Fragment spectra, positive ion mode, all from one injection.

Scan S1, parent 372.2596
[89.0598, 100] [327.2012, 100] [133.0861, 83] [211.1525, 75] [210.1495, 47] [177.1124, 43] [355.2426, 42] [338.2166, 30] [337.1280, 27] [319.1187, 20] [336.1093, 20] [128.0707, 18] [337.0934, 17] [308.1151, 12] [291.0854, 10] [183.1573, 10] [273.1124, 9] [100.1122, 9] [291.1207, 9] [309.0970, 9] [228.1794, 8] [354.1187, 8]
Likely formula C16H34O8 ([M+NH4]+, ion C16H38NO8+). Likely class: Organooxygen compounds. A better scan would help confirm this. Elutes at 3.3 min.
Candidates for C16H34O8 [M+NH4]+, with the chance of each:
CCOCCOCCOCCOCCOCCOCCOCCO, p=29%
CCC(O)COCCOCCOCCOCCOCCOCCO, p=3%
none of these, p=68%
Fragment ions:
m/z 89.0598 C4H9O2+
m/z 133.0861 C6H13O3+
m/z 177.1124 C8H17O4+
m/z 327.2012 C14H31O8+ (loss of C2H7N)

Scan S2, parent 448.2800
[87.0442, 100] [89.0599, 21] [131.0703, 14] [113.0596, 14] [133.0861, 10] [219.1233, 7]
By mass alone: 133.0861 C6H13O3+, 131.0703 C6H11O3+, 113.0596 C6H9O2+, 89.0599 C4H9O2+, 87.0442 C4H7O2+. Candidate ion formulas, none certain: C20H44NNaO6P+ (score 0.45, explains 92%); C24H38N3O5+ (score 0.11, explains 89%). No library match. Elutes at 3.6 min.

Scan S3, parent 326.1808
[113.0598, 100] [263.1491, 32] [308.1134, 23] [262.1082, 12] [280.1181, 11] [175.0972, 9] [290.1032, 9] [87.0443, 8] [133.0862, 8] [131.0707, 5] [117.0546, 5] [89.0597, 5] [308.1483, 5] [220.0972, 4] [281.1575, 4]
Likely formula C13H24O8 ([M+NH4]+, ion C13H28NO8+). A better scan would help confirm this. Elutes at 3.5 min.
Candidates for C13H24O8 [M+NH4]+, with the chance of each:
COC(=O)CCOCCOCCOCCOCC(=O)OC, p=17%
COC(=O)CCOCCOCCOCCOCCC(=O)O, p=5%
none of these, p=78%
Fragment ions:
m/z 87.0443 C4H7O2+
m/z 89.0597 C4H9O2+
m/z 113.0598 C6H9O2+
m/z 117.0546 C5H9O3+
m/z 131.0707 C6H11O3+
m/z 133.0862 C6H13O3+
m/z 175.0972 C8H15O4+
m/z 263.1491 C12H23O6+ (loss of CH5NO2)

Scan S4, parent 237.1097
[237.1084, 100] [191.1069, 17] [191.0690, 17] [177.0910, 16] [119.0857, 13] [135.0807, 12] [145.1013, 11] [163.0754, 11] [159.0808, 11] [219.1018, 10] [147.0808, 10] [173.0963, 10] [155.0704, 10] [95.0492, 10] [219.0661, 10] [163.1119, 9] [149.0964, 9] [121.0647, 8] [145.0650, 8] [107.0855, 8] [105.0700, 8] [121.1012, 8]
Losses from the precursor: C2H6O to 191.0690. By mass alone: 155.0704 C8H11O3+, 121.1012 C9H13+, 107.0855 C8H11+, 95.0492 C6H7O+. Formula: undetermined. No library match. Elutes at 3.6 min.

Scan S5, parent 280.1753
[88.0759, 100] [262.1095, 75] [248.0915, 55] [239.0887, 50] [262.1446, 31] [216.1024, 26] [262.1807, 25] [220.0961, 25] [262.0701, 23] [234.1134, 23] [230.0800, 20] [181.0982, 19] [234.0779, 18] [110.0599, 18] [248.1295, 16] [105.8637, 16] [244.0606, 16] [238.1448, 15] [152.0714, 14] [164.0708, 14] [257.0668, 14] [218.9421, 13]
Ion formula probably C12H26NO6+. Another ion of the same compound would help confirm this. Elutes at 3.5 min.

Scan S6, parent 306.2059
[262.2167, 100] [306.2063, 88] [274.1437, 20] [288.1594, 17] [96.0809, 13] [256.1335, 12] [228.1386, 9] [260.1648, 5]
Ion formula probably C18H28NO3+. Elutes at 3.7 min.
Fragment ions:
m/z 96.0809 C6H10N+
m/z 228.1386 C15H18NO+ (loss of C3H10O2)
m/z 260.1648 C16H22NO2+ (loss of C2H6O)
m/z 262.2167 C17H28NO+ (loss of CO2)
m/z 306.2063 precursor

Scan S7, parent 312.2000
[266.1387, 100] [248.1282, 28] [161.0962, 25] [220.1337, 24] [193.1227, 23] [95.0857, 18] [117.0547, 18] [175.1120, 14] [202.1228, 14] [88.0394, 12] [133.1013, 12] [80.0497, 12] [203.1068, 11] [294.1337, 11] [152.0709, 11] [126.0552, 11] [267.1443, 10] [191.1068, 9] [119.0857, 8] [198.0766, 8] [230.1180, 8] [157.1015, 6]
By mass alone: 152.0709 C8H10NO2+, 133.1013 C10H13+, 126.0552 C6H8NO2+, 119.0857 C9H11+, 95.0857 C7H11+, 88.0394 C3H6NO2+, 80.0497 C5H6N+. Formula: undetermined. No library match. Elutes at 3.3 min.

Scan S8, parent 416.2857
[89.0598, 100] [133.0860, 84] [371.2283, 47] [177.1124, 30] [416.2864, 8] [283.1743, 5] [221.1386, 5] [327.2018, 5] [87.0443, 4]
Likely formula C18H38O9 ([M+NH4]+, ion C18H42NO9+). Likely class: Organooxygen compounds. Elutes at 3.6 min.
Candidates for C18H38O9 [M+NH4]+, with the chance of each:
3,6,9,12,15,18,21,24-octaoxahexacosan-1-ol, CCOCCOCCOCCOCCOCCOCCOCCOCCO, p=41%
none of these, p=59%
Fragment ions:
m/z 87.0443 C4H7O2+
m/z 89.0598 C4H9O2+
m/z 133.0860 C6H13O3+
m/z 177.1124 C8H17O4+
m/z 221.1386 C10H21O5+
m/z 327.2018 C14H31O8+ (loss of C4H11NO)
m/z 371.2283 C16H35O9+ (loss of C2H7N)
m/z 416.2864 precursor

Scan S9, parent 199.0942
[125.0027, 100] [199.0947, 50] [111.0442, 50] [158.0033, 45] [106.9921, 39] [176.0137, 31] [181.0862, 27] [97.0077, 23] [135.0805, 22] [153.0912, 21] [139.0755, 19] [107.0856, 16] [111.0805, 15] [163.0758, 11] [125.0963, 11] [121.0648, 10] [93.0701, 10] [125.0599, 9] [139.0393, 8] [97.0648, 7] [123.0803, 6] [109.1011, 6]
By mass alone: 139.0393 C7H7O3+, 125.0599 C7H9O2+. Formula: undetermined. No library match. Elutes at 3.7 min.

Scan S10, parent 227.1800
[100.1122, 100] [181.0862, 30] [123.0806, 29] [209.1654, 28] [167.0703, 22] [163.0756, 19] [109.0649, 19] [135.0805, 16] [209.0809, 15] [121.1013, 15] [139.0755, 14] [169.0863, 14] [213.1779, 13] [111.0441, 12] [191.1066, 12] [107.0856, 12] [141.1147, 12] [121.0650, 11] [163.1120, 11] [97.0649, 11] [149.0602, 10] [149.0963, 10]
By mass alone: 121.1013 C9H13+, 107.0856 C8H11+. Formula: undetermined. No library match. Elutes at 3.5 min.

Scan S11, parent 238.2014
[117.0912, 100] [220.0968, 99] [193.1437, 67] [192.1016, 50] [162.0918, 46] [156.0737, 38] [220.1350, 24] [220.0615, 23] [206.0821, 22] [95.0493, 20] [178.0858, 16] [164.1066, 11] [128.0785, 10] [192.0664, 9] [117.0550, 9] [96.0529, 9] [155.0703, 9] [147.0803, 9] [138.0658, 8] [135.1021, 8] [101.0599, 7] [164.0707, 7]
Ion formula probably C11H28NO4+. A better scan would help confirm this. Elutes at 3.5 min.

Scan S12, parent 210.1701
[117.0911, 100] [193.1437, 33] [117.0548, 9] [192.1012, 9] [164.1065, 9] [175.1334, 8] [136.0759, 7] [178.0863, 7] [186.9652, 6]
Likely formula C9H20O4 ([M+NH4]+, ion C9H24NO4+). Likely class: Organooxygen compounds. A better scan would help confirm this. Elutes at 3.4 min.
Fragment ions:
m/z 117.0911 C6H13O2+ (loss of C3H11NO2)
m/z 175.1334 C9H19O3+ (loss of H2O + NH3)
m/z 193.1437 C9H21O4+ (loss of NH3)

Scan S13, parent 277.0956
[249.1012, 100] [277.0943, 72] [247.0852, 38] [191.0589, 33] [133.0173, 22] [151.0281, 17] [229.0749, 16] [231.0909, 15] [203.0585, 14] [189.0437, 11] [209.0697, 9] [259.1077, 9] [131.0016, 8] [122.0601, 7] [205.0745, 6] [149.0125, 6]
Probably not a sample metabolite as such: calcium adduct ion, CaC10H21O6+. Elutes at 3.4 min.

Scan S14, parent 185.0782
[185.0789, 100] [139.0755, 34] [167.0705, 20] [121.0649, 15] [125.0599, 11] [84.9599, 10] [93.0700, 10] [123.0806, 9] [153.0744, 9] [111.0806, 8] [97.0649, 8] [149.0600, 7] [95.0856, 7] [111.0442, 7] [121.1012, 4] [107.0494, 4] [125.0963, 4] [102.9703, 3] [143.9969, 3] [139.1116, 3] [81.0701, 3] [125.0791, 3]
By mass alone: 111.0442 C6H7O2+. Formula: undetermined. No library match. Elutes at 3.7 min.

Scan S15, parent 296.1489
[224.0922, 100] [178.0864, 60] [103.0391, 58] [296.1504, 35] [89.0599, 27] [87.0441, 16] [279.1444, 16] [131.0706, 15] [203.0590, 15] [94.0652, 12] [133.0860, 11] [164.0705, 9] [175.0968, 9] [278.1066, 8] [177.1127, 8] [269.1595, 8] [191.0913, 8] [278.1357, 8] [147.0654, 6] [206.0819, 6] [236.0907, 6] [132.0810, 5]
Ion formula C15H22NO5+; adduct and structure open. A better scan would help confirm this. Elutes at 3.6 min.
Fragment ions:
m/z 87.0441 C4H7O2+
m/z 89.0599 C4H9O2+
m/z 94.0652 C6H8N+
m/z 103.0391 C4H7O3+
m/z 131.0706 C6H11O3+
m/z 132.0810 C9H10N+
m/z 133.0860 C6H13O3+
m/z 147.0654 C6H11O4+
m/z 164.0705 C9H10NO2+
m/z 175.0968 C8H15O4+
m/z 177.1127 C8H17O4+
m/z 178.0864 C10H12NO2+
m/z 191.0913 C8H15O5+
m/z 206.0819 C11H12NO3+ (loss of C4H10O2)
m/z 224.0922 C11H14NO4+ (loss of C4H8O)
m/z 296.1504 precursor

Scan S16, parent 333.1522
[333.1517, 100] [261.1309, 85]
Ion formula probably C13H26NaO8+. Elutes at 3.5 min.
Candidates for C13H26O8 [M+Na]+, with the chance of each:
O=C(O)CCOCCOCCOCCOCCOCCO, p=20%
none of these, p=80%
Fragment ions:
m/z 261.1309 C10H22NaO6+ (loss of C3H4O2)
m/z 333.1517 precursor

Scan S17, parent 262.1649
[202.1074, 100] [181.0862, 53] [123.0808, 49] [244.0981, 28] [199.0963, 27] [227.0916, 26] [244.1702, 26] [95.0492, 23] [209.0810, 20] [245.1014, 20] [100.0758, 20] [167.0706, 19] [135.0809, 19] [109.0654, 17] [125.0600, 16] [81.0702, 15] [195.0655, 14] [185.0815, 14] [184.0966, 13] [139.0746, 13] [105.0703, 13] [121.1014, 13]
Ion formula probably C12H24NO5+. A better scan would help confirm this. Elutes at 3.6 min.
Fragment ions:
m/z 81.0702 C6H9+
m/z 95.0492 C6H7O+
m/z 105.0703 C8H9+
m/z 109.0654 C7H9O+
m/z 121.1014 C9H13+
m/z 123.0808 C8H11O+
m/z 125.0600 C7H9O2+
m/z 135.0809 C9H11O+
m/z 139.0746 C8H11O2+
m/z 167.0706 C9H11O3+ (loss of C3H13NO2)
m/z 181.0862 C10H13O3+ (loss of C2H11NO2)
m/z 184.0966 C9H14NO3+ (loss of C3H10O2)
m/z 185.0815 C9H13O4+ (loss of C3H11NO)
m/z 199.0963 C10H15O4+ (loss of C2H9NO)
m/z 202.1074 C9H16NO4+ (loss of C3H8O)

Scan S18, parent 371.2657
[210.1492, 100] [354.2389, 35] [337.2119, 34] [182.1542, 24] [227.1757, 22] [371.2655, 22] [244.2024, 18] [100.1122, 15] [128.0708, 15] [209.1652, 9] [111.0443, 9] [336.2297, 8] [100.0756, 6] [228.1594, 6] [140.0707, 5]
Likely N'-[6-[(6-amino-6-oxohexanoyl)amino]hexyl]hexanediamide, NC(=O)CCCCC(=O)NCCCCCCNC(=O)CCCCC(N)=O (C18H34N4O4, [M+H]+). Elutes at 3.3 min.
Candidates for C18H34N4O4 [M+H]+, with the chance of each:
N'-[6-[(6-amino-6-oxohexanoyl)amino]hexyl]hexanediamide, NC(=O)CCCCC(=O)NCCCCCCNC(=O)CCCCC(N)=O, p=76%
none of these, p=24%
Fragment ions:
m/z 100.0756 C5H10NO+
m/z 100.1122 C6H14N+
m/z 111.0443 C6H7O2+
m/z 128.0708 C6H10NO2+
m/z 140.0707 C7H10NO2+
m/z 182.1542 C11H20NO+
m/z 209.1652 C12H21N2O+
m/z 210.1492 C12H20NO2+
m/z 227.1757 C12H23N2O2+
m/z 228.1594 C12H22NO3+
m/z 244.2024 C12H26N3O2+
m/z 336.2297 C18H30N3O3+ (loss of H2O + NH3)
m/z 354.2389 C18H32N3O4+ (loss of NH3)
m/z 371.2655 precursor

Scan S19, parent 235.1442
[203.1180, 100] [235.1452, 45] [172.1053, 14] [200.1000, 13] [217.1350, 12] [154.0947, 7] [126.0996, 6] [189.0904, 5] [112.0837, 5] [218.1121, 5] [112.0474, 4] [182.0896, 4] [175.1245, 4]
Ion formula probably C13H19N2O2+. Elutes at 3.6 min.
Fragment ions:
m/z 189.0904 C12H13O2+ (loss of CH6N2)
m/z 203.1180 C12H15N2O+ (loss of CH4O)
m/z 235.1452 precursor

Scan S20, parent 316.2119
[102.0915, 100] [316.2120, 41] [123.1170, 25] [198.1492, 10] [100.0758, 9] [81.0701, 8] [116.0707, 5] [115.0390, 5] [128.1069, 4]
Likely formula C16H29NO5 ([M+H]+, ion C16H30NO5+). Elutes at 3.3 min.
Fragment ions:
m/z 81.0701 C6H9+
m/z 100.0758 C5H10NO+
m/z 102.0915 C5H12NO+
m/z 115.0390 C5H7O3+
m/z 116.0707 C5H10NO2+
m/z 123.1170 C9H15+
m/z 128.1069 C7H14NO+
m/z 198.1492 C11H20NO2+
m/z 316.2120 precursor

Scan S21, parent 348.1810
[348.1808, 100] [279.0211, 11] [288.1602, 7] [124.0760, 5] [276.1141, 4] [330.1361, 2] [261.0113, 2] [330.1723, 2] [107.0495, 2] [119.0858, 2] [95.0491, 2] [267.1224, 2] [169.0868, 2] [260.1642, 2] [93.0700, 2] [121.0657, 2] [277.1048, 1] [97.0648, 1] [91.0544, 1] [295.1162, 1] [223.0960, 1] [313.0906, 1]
Ion formula probably C19H26NO5+. Elutes at 3.5 min.
Fragment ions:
m/z 91.0544 C7H7+
m/z 93.0700 C7H9+
m/z 95.0491 C6H7O+
m/z 97.0648 C6H9O+
m/z 107.0495 C7H7O+
m/z 119.0858 C9H11+
m/z 121.0657 C8H9O+
m/z 124.0760 C7H10NO+
m/z 169.0868 C9H13O3+
m/z 223.0960 C12H15O4+
m/z 260.1642 C16H22NO2+ (loss of C3H4O3)
m/z 267.1224 C14H19O5+ (loss of C5H7N)
m/z 276.1141 C19H16O2+•
m/z 288.1602 C17H22NO3+ (loss of C2H4O2)
m/z 348.1808 precursor

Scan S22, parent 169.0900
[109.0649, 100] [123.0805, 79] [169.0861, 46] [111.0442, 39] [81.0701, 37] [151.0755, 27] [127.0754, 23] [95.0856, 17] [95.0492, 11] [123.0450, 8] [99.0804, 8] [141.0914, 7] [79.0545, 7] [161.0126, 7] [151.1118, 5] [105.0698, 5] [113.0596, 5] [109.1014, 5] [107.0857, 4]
Formula: undetermined. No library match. Elutes at 3.6 min.

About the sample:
Sample origin: Pseudo-nitzschia multiseries
MS platform: Q-Exactive
Material: culture dissolved organic matter
Extract: filtered (DOM)
Project: Pseudonitzschia Metabolomes
Tags: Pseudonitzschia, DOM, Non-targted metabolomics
